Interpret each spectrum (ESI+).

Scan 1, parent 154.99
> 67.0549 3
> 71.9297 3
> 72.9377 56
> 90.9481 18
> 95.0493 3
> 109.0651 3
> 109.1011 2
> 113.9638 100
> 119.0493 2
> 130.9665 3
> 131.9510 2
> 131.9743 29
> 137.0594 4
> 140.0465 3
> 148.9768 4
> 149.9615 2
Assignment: Likely inorganic or metal-containing ion. (p = 0.80). RT = 1.8 min

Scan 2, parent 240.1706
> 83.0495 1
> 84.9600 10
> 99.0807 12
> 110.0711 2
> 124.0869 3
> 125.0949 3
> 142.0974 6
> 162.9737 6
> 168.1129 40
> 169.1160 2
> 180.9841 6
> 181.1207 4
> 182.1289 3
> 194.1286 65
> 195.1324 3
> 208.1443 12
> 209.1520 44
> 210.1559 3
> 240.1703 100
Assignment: By mass alone: 168.1129 C8H14N3O+, 142.0974 C6H12N3O+, 124.0869 C6H10N3+, 99.0807 C6H11O+. RT = 1.8 min

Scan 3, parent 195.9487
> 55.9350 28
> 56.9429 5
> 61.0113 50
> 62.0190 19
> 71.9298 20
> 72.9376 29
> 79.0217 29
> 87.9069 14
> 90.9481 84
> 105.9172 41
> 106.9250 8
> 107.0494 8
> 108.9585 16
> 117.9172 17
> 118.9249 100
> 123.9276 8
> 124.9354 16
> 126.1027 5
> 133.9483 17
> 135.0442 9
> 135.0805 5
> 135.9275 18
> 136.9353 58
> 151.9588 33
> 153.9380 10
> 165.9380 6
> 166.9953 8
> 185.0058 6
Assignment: Likely inorganic or metal-containing ion. (p = 0.80). RT = 1.8 min

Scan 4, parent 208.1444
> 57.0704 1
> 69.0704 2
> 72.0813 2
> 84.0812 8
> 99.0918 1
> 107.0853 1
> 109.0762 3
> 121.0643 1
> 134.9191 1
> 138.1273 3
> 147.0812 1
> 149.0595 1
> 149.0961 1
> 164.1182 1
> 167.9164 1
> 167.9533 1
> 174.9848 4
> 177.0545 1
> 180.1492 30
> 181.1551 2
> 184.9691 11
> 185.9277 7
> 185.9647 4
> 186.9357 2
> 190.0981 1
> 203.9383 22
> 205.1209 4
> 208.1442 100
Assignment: By mass alone: 138.1273 C9H16N+, 109.0762 C6H9N2+, 84.0812 C5H10N+, 72.0813 C4H10N+, 69.0704 C5H9+. Often a marker: 84.0812 (lysine or pipecolate immonium); isomers are possible. RT = 1.9 min

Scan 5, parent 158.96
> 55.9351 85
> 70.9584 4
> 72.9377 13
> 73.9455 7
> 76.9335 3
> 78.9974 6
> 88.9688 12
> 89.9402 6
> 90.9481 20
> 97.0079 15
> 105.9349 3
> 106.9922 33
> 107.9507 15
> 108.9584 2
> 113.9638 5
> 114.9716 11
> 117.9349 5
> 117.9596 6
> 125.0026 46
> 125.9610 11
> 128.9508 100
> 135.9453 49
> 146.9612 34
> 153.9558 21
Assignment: Likely inorganic or metal-containing ion. (p = 0.80). RT = 1.9 min

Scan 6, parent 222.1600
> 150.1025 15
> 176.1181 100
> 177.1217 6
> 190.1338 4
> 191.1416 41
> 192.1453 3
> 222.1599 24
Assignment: By mass alone: 150.1025 C8H12N3+. RT = 1.9 min

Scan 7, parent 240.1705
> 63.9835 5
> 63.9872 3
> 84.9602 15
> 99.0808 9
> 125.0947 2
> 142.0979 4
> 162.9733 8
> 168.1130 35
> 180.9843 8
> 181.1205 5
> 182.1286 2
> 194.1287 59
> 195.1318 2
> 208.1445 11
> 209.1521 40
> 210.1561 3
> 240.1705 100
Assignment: By mass alone: 168.1130 C8H14N3O+, 99.0808 C6H11O+. RT = 1.9 min

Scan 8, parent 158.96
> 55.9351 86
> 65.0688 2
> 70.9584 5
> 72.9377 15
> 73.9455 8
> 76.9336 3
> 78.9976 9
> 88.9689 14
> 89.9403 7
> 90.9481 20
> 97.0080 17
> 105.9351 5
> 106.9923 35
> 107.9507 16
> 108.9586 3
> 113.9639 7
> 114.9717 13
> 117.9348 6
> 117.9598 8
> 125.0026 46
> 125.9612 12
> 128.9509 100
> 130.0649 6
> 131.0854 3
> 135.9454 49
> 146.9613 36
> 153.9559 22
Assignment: Likely inorganic or metal-containing ion. (p = 0.80). RT = 1.9 min

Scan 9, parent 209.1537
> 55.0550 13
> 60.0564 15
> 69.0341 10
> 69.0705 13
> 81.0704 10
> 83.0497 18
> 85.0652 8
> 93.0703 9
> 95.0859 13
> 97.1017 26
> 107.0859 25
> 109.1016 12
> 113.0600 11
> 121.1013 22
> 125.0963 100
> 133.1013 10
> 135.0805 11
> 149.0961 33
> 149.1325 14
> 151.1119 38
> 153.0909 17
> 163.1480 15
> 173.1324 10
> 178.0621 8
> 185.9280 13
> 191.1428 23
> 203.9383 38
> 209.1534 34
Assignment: By mass alone: 163.1480 C12H19+, 149.1325 C11H17+, 113.0600 C6H9O2+, 109.1016 C8H13+, 107.0859 C8H11+, 97.1017 C7H13+, 95.0859 C7H11+, 93.0703 C7H9+, 85.0652 C5H9O+, 83.0497 C5H7O+, 81.0704 C6H9+, 69.0705 C5H9+, 69.0341 C4H5O+, 55.0550 C4H7+. RT = 1.9 min

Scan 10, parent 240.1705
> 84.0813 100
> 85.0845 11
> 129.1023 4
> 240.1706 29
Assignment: By mass alone: 84.0813 C5H10N+. Often a marker: 84.0813 (lysine or pipecolate immonium); isomers are possible. RT = 1.9 min

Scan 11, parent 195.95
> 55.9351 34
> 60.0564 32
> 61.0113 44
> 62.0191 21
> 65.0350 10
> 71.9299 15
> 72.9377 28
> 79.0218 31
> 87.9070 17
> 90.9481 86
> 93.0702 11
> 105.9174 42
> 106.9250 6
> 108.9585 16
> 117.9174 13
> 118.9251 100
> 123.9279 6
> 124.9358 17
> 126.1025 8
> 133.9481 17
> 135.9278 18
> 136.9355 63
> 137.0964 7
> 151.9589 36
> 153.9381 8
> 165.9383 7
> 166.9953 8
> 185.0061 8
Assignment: Likely inorganic or metal-containing ion. (p = 0.80). RT = 1.9 min

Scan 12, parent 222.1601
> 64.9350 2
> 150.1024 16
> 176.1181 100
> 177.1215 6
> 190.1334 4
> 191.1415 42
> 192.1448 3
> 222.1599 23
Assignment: By mass alone: 150.1024 C8H12N3+. RT = 2.0 min

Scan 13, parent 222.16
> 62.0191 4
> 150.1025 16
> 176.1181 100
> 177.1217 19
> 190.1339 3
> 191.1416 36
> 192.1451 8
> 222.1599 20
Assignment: By mass alone: 150.1025 C8H12N3+. RT = 2.0 min

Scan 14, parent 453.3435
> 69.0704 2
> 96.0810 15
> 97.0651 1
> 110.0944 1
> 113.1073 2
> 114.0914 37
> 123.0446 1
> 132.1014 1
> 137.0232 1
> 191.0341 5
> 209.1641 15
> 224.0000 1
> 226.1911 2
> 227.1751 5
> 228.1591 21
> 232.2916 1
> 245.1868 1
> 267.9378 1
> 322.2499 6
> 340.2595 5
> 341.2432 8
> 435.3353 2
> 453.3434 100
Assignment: By mass alone: 113.1073 C6H13N2+, 96.0810 C6H10N+, 69.0704 C5H9+. RT = 2.0 min

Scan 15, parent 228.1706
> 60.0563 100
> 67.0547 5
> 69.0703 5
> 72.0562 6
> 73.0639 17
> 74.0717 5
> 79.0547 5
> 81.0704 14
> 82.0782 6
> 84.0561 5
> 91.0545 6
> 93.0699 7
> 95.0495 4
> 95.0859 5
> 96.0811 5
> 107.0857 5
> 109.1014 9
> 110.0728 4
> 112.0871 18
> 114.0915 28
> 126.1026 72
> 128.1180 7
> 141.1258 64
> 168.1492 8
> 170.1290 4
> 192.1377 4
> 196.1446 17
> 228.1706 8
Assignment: By mass alone: 168.1492 C9H18N3+, 128.1180 C6H14N3+, 126.1026 C6H12N3+, 109.1014 C8H13+, 107.0857 C8H11+, 93.0699 C7H9+, 91.0545 C7H7+, 81.0704 C6H9+, 74.0717 C2H8N3+, 69.0703 C5H9+, 67.0547 C5H7+. RT = 2.0 min

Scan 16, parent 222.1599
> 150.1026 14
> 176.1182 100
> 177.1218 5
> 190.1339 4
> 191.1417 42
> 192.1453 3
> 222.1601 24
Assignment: By mass alone: 150.1026 C8H12N3+. RT = 2.0 min

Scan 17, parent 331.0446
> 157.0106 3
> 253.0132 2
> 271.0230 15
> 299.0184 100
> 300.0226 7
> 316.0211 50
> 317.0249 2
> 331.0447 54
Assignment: Unassigned. RT = 2.0 min

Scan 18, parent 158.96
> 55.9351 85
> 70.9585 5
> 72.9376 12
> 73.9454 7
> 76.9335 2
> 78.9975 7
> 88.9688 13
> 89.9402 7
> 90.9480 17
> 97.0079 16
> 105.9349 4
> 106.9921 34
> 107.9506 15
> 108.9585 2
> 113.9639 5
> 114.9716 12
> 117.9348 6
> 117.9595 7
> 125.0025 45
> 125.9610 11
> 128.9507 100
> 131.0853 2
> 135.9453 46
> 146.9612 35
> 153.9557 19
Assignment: Likely inorganic or metal-containing ion. (p = 0.80). RT = 2.0 min

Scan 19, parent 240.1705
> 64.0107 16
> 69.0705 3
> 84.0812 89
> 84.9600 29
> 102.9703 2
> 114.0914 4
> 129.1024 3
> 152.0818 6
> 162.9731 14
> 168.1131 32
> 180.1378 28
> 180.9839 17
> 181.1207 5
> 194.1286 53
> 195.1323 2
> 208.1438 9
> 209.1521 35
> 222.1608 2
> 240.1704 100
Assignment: By mass alone: 168.1131 C8H14N3O+, 152.0818 C7H10N3O+, 84.0812 C5H10N+. Often a marker: 84.0812 (lysine or pipecolate immonium); isomers are possible. RT = 2.0 min

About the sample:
Sample origin: Euphorbiaceae
Acquired on: Q-Exactive Plus
Preparation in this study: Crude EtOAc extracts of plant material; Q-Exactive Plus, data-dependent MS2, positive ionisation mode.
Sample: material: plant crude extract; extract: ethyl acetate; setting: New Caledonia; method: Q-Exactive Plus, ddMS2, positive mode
Dataset: New Caledonian Euphorbiaceae part1
